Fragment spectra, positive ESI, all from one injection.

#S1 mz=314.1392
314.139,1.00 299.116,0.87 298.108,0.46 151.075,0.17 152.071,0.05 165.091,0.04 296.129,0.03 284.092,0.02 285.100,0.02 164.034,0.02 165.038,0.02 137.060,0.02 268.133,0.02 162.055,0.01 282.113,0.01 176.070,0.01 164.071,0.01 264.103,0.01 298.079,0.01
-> C18H20NO4+; most likely C18H19NO4 as [M+H]+. No structure assigned. Estimated probability 0.73.
Annotated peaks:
  314.139 = precursor
  299.116 = C17H17NO4+•
  165.091 = C10H13O2+
  152.071 = C8H10NO2+
  151.075 = C9H11O2+

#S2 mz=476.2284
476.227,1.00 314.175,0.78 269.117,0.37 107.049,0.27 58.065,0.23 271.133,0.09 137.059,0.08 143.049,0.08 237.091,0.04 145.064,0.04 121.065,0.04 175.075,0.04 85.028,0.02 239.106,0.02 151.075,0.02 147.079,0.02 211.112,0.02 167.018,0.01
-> Tentative composition C25H34NO8+. Estimated probability 0.82.
Ranked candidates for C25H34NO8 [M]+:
  COc1cc2c(cc1O)C(Cc1ccc(OC3OC(CO)C(O)C(O)C3O)cc1)[N+](C)(C)CC2 0.18
  something else 0.82
Annotated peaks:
  476.227 = precursor
  314.175 = C19H24NO3+
  271.133 = C17H19O3+
  269.117 = C17H17O3+
  237.091 = C16H13O2+
  175.075 = C11H11O2+
  145.064 = C10H9O+
  143.049 = C10H7O+
  137.059 = C8H9O2+
  121.065 = C8H9O+
  107.049 = C7H7O+
  58.065 = C3H8N+

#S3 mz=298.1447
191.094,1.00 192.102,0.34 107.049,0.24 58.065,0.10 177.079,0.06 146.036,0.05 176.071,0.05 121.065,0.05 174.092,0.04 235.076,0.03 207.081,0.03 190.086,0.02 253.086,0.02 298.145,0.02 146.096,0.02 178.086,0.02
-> C18H20NO3+; most likely C18H20NO3 as [M]+. No structure assigned. Estimated probability 0.75.
Ranked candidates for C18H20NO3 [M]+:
  C[N+]1(C)C=Cc2cc(O)c(O)cc2C1Cc1ccc(O)cc1 0.50
  something else 0.50
Annotated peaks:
  298.145 = precursor
  192.102 = C11H14NO2+
  191.094 = C11H13NO2+•
  176.071 = C10H10NO2+
  121.065 = C8H9O+
  107.049 = C7H7O+
  58.065 = C3H8N+

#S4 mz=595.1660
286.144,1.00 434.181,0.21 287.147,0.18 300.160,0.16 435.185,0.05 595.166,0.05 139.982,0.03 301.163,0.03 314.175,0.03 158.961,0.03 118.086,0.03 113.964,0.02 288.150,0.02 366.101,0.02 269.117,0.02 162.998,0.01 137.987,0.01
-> The ion is C27H31O15+. A better scan would help confirm this. Much of the strong signal is not assigned to this ion.

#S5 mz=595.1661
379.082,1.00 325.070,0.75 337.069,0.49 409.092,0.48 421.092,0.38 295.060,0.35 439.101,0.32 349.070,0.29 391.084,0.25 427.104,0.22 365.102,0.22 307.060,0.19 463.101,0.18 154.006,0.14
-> The ion is C27H31O15+.

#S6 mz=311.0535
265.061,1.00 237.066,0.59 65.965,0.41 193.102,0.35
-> The ion is C15H12NaO6+. This ion alone may not settle the call. Much of the strong signal is not assigned to this ion.

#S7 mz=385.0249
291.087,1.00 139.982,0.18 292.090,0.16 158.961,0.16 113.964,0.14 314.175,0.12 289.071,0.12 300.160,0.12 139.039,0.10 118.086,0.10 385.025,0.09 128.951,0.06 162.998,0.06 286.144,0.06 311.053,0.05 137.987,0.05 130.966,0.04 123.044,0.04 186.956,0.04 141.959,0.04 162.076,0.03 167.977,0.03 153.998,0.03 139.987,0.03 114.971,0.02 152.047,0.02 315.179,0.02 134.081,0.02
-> Small ions: 139.039 C7H7O3+, 118.086 C5H12NO2+.

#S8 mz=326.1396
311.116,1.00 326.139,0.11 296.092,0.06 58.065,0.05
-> The ion is C19H20NO4+.
